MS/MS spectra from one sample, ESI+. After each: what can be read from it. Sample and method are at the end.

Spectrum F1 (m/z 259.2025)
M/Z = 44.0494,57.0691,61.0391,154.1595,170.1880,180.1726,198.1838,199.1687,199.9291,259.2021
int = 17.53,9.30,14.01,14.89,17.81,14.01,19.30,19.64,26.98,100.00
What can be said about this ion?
Best ion formula, uncertain: C13H27N2O3+. A better scan would help confirm this. Eluted at 5.0 min.

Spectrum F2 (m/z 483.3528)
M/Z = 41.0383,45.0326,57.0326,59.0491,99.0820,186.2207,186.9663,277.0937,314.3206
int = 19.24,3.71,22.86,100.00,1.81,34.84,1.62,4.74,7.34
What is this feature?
Likely PPG (8), CC(O)COC(C)COC(C)COC(C)COC(C)COC(C)COC(C)COC(C)CO (C24H50O9, [M+H]+). (p = 0.71). Eluted at 5.2 min.
Fragment ions: 59.0491 = C3H7O+ | 57.0326 = C3H5O+ | 41.0383 = C3H5+
Possible structures for C24H50O9 [M+H]+ (probability): PPG (8), CC(O)COC(C)COC(C)COC(C)COC(C)COC(C)COC(C)COC(C)CO: 71% | something else: 29%

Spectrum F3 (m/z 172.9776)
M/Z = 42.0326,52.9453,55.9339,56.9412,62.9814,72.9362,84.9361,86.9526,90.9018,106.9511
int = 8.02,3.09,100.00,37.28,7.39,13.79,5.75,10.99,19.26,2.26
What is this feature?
Reads as inorganic or metal-containing ion. (p = 0.80). Eluted at 5.1 min.

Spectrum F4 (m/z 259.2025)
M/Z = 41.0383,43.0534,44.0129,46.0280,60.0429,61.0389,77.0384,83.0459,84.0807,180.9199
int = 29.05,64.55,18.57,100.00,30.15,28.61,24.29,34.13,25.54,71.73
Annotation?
Best ion formula, uncertain: C13H27N2O3+. A better scan would help confirm this. (p = 0.73). Eluted at 4.9 min.
Fragment ions: 84.0807 = C5H10N+ loss of C8H17NO3 | 77.0384 = C6H5+ loss of C7H22N2O3 | 46.0280 = CH4NO+ | 44.0129 = CH2NO+ | 43.0534 = C3H7+ | 41.0383 = C3H5+

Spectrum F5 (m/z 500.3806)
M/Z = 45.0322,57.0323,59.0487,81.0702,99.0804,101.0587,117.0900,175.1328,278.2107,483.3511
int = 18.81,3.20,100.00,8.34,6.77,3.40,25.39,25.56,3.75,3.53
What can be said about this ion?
[M+NH4]+ of C24H50O9; best candidate, uncertain: PPG (8), CC(O)COC(C)COC(C)COC(C)COC(C)COC(C)COC(C)COC(C)CO. Class: Organooxygen compounds. (p = 0.69). Eluted at 5.2 min.
Fragment ions: 175.1328 = C9H19O3+ | 117.0900 = C6H13O2+ | 99.0804 = C6H11O+ | 81.0702 = C6H9+ | 59.0487 = C3H7O+
Possible structures for C24H50O9 [M+NH4]+ (probability): PPG (8), CC(O)COC(C)COC(C)COC(C)COC(C)COC(C)COC(C)COC(C)CO: 69% | CC(O)COC(C)COC(C)COC(C)COCC(C)OCC(C)OCC(C)OCC(C)O: 6% | something else: 25%

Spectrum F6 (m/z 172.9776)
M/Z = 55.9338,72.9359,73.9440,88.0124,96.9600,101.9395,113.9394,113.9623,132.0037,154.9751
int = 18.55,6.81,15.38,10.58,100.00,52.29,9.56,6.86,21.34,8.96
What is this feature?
Reads as inorganic or metal-containing ion. (p = 0.80). Eluted at 5.2 min.

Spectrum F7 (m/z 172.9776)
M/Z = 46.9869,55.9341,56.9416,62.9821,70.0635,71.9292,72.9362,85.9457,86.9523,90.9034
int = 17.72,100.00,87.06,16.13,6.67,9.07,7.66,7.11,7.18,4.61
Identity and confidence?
Reads as inorganic or metal-containing ion. (p = 0.80). Eluted at 5.0 min.

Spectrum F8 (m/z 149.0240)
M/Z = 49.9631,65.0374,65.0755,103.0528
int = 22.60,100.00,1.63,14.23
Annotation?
Best ion formula, uncertain: C8H5O3+. May be an in-source fragment. (p = 0.52). Eluted at 5.1 min.
Fragment ions: 65.0374 = C5H5+ loss of C3O3

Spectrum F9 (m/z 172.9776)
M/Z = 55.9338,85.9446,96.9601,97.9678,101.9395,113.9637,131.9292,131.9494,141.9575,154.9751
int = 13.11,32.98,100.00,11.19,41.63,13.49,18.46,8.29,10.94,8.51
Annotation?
Reads as inorganic or metal-containing ion. (p = 0.80). Eluted at 5.0 min.

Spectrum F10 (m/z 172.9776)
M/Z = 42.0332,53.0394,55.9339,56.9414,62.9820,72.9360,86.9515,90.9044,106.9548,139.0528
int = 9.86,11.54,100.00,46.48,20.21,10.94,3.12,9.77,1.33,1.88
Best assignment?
Reads as inorganic or metal-containing ion. (p = 0.80). Eluted at 5.0 min.

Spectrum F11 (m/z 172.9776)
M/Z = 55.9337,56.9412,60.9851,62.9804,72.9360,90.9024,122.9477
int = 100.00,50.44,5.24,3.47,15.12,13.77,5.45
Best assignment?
Reads as inorganic or metal-containing ion. (p = 0.80). Eluted at 4.9 min.

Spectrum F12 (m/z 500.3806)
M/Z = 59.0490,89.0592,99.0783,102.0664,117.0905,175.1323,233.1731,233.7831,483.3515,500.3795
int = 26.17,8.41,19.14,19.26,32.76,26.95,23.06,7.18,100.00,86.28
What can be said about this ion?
[M+NH4]+ of C24H50O9; a weak lead is PPG (8), CC(O)COC(C)COC(C)COC(C)COC(C)COC(C)COC(C)COC(C)CO or something close to it. (p = 0.64). Eluted at 5.2 min.
Fragment ions: 500.3795 = precursor | 483.3515 = C24H51O9+ loss of NH3 | 233.1731 = C12H25O4+ | 175.1323 = C9H19O3+ | 117.0905 = C6H13O2+ | 89.0592 = C4H9O2+ | 59.0490 = C3H7O+
Possible structures for C24H50O9 [M+NH4]+ (probability): PPG (8), CC(O)COC(C)COC(C)COC(C)COC(C)COC(C)COC(C)COC(C)CO: 19% | CC(O)COC(C)COC(C)COC(C)COCC(C)OCC(C)OCC(C)OCC(C)O: 7% | OCCCOCCCOCCCOCCCOCCCOCCCOCCCOCCCO: 6% | something else: 68%

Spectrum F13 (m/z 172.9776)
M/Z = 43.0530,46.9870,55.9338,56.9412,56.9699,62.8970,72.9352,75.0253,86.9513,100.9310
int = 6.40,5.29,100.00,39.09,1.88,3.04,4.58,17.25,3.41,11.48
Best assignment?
Reads as inorganic or metal-containing ion. (p = 0.80). Eluted at 5.0 min.

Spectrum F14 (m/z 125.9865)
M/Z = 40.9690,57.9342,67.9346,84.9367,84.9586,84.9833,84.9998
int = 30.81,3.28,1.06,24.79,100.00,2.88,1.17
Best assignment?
Reads as inorganic or metal-containing ion. A better scan would help confirm this. (p = 0.72). Eluted at 5.0 min.

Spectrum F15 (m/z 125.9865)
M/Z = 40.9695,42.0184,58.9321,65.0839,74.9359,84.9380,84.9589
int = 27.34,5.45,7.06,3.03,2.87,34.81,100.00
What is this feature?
Reads as inorganic or metal-containing ion. A better scan would help confirm this. (p = 0.73). Eluted at 5.0 min.

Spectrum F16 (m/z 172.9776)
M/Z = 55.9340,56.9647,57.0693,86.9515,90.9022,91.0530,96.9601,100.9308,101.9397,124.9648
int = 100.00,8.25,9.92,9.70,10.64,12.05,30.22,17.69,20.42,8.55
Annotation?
Reads as inorganic or metal-containing ion. (p = 0.80). Eluted at 5.2 min.

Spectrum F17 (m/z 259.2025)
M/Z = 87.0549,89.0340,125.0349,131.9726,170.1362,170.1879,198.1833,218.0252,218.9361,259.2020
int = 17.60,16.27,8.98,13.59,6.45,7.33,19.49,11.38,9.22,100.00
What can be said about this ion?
Best ion formula, uncertain: C13H27N2O3+. A better scan would help confirm this. Eluted at 4.9 min.

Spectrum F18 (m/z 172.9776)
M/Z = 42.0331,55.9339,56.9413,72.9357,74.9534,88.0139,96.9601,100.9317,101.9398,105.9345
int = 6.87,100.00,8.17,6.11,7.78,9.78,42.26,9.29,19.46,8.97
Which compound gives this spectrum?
Reads as inorganic or metal-containing ion. (p = 0.80). Eluted at 5.1 min.

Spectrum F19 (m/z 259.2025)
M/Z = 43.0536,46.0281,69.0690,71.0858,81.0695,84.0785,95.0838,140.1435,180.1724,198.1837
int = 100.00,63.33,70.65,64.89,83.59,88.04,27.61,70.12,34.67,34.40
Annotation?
Best ion formula, uncertain: C13H27N2O3+. (p = 0.55). Eluted at 5.0 min.
Fragment ions: 198.1837 = C12H24NO+ loss of CH3NO2 | 140.1435 = C9H18N+ loss of C4H9NO3 | 81.0695 = C6H9+ loss of C7H18N2O3 | 71.0858 = C5H11+ loss of C8H16N2O3 | 69.0690 = C5H9+ loss of C8H18N2O3 | 46.0281 = CH4NO+ | 43.0536 = C3H7+

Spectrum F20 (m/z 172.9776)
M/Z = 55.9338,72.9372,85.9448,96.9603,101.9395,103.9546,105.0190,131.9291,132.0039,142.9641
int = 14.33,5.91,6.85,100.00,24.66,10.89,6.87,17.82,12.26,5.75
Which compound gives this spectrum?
Reads as inorganic or metal-containing ion. (p = 0.80). Eluted at 5.0 min.

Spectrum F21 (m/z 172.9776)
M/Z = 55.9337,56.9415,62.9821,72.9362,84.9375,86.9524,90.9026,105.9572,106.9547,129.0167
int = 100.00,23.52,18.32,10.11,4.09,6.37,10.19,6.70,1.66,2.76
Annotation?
Reads as inorganic or metal-containing ion. (p = 0.80). Eluted at 5.1 min.

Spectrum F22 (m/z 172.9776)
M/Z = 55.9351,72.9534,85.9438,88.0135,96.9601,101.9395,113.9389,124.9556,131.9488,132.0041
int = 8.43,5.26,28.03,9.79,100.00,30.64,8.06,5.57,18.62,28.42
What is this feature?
Reads as inorganic or metal-containing ion. (p = 0.80). Eluted at 5.2 min.

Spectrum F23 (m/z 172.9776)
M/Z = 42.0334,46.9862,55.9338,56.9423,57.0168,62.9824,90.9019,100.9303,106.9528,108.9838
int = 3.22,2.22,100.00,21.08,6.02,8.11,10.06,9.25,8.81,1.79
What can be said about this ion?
Reads as inorganic or metal-containing ion. (p = 0.80). Eluted at 5.2 min.

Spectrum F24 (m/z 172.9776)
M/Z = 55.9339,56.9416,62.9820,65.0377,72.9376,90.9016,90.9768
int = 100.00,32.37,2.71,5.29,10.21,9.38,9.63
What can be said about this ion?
Reads as inorganic or metal-containing ion. (p = 0.80). Eluted at 5.0 min.

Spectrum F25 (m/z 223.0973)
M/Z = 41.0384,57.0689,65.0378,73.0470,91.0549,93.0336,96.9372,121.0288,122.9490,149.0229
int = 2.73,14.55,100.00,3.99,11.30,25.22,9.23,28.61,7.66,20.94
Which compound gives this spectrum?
[M+H]+ of C12H14O4; best candidate, uncertain: Diethyl phthalate, CCOC(=O)c1ccccc1C(=O)OCC. (p = 0.52). Eluted at 5.1 min.
Fragment ions: 149.0229 = C8H5O3+ loss of C4H10O | 121.0288 = C7H5O2+ loss of C5H10O2 | 93.0336 = C6H5O+ loss of C6H10O3 | 91.0549 = C7H7+ loss of C5H8O4 | 65.0378 = C5H5+ loss of C7H10O4 | 57.0689 = C4H9+ loss of C8H6O4
Possible structures for C12H14O4 [M+H]+ (probability): Diethyl phthalate, CCOC(=O)c1ccccc1C(=O)OCC: 52% | Monobutyl phthalate, CCCCOC(=O)c1ccccc1C(=O)O: 6% | 3,3-diethoxy-2-benzofuran-1-one, CCOC1(OCC)OC(=O)c2ccccc21: 4% | something else: 38%

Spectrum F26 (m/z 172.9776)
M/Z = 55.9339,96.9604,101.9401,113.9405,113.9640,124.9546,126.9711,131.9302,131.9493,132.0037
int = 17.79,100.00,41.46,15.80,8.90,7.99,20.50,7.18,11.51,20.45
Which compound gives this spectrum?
Reads as inorganic or metal-containing ion. (p = 0.80). Eluted at 5.0 min.

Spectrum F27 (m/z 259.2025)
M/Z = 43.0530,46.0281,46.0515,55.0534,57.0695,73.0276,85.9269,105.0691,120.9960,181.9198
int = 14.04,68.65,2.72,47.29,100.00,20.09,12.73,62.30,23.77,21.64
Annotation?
Best ion formula, uncertain: C13H27N2O3+. A better scan would help confirm this. (p = 0.73). Eluted at 5.0 min.
Fragment ions: 105.0691 = C8H9+ loss of C5H18N2O3 | 73.0276 = C3H5O2+ loss of C10H22N2O | 57.0695 = C4H9+ | 55.0534 = C4H7+ | 46.0281 = CH4NO+

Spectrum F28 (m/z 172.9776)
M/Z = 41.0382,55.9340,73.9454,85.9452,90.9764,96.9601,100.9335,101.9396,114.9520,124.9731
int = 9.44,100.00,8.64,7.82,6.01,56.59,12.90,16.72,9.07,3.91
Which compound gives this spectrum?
Reads as inorganic or metal-containing ion. (p = 0.80). Eluted at 5.0 min.

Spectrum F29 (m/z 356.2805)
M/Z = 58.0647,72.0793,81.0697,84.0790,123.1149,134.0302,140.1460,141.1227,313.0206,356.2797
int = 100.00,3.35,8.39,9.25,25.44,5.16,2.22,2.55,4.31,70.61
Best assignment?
Ion formula C20H38NO4+; adduct and structure open. A better scan would help confirm this. (p = 0.97). Eluted at 5.1 min.
Fragment ions: 356.2797 = precursor | 81.0697 = C6H9+ | 58.0647 = C3H8N+

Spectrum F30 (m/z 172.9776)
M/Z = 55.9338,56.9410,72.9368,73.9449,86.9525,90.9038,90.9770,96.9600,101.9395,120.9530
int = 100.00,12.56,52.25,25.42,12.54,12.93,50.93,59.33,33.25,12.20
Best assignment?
Reads as inorganic or metal-containing ion. (p = 0.80). Eluted at 5.0 min.

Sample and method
Acquired on: 6545 Q-TOF LC/MS
Run type: blank
Study: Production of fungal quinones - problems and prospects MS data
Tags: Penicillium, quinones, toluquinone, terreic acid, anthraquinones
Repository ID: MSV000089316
